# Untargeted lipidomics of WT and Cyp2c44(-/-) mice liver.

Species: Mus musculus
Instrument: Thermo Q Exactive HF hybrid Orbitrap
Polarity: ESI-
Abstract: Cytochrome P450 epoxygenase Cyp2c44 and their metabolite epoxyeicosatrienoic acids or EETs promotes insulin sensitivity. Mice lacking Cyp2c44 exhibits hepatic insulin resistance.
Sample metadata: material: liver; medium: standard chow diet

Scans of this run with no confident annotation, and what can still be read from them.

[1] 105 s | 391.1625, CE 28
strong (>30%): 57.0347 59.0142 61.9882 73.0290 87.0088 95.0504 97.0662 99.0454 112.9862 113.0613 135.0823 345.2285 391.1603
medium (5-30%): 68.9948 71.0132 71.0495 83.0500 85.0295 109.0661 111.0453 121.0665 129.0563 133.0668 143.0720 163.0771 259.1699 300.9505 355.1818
Tentative composition C17H27O10-. Another ion of the same compound would help confirm this. Confidence 0.77.
Peak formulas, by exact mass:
  57.0347: C3H5O-
  59.0142: C2H3O2-
  71.0132: C3H3O2-
  71.0495: C4H7O-
  73.0290: C3H5O2-
  83.0500: C5H7O-
  85.0295: C4H5O2-
  87.0088: C3H3O3-
  95.0504: C6H7O-
  97.0662: C6H9O-
  99.0454: C5H7O2-
  109.0661: C7H9O-
  111.0453: C6H7O2-
  113.0613: C6H9O2-
  121.0665: C8H9O-
  129.0563: C6H9O3-
  133.0668: C9H9O-
  135.0823: C9H11O-
  143.0720: C7H11O3-
  163.0771: C10H11O2-
  391.1603: C17H27O10- (precursor)

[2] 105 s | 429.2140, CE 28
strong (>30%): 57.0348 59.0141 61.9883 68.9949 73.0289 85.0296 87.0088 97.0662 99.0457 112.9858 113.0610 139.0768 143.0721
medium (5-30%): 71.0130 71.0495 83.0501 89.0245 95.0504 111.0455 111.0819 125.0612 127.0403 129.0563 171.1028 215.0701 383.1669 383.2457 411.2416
Tentative composition C21H33O9-. Another ion of the same compound would help confirm this. Confidence 0.73.
Peak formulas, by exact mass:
  57.0348: C3H5O-
  59.0141: C2H3O2-
  71.0130: C3H3O2-
  71.0495: C4H7O-
  73.0289: C3H5O2-
  83.0501: C5H7O-
  85.0296: C4H5O2-
  87.0088: C3H3O3-
  89.0245: C3H5O3-
  95.0504: C6H7O-
  97.0662: C6H9O-
  99.0457: C5H7O2-
  111.0455: C6H7O2-
  111.0819: C7H11O-
  113.0610: C6H9O2-
  125.0612: C7H9O2-
  127.0403: C6H7O3-
  129.0563: C6H9O3-
  139.0768: C8H11O2-
  143.0721: C7H11O3-
  171.1028: C9H15O3-

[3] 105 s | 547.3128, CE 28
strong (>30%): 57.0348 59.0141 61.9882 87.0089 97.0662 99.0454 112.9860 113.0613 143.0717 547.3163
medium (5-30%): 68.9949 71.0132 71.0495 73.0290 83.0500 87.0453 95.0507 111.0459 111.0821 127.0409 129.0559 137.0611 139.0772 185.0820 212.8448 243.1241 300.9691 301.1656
By mass alone: 143.0717 C7H11O3-, 139.0772 C8H11O2-, 129.0559 C6H9O3-, 113.0613 C6H9O2-, 111.0821 C7H11O-, 111.0459 C6H7O2-, 99.0454 C5H7O2-, 97.0662 C6H9O-, 95.0507 C6H7O-, 87.0453 C4H7O2-, 87.0089 C3H3O3-, 83.0500 C5H7O-, 73.0290 C3H5O2-, 59.0141 C2H3O2-, 57.0348 C3H5O-. The spectrum may be mixed.
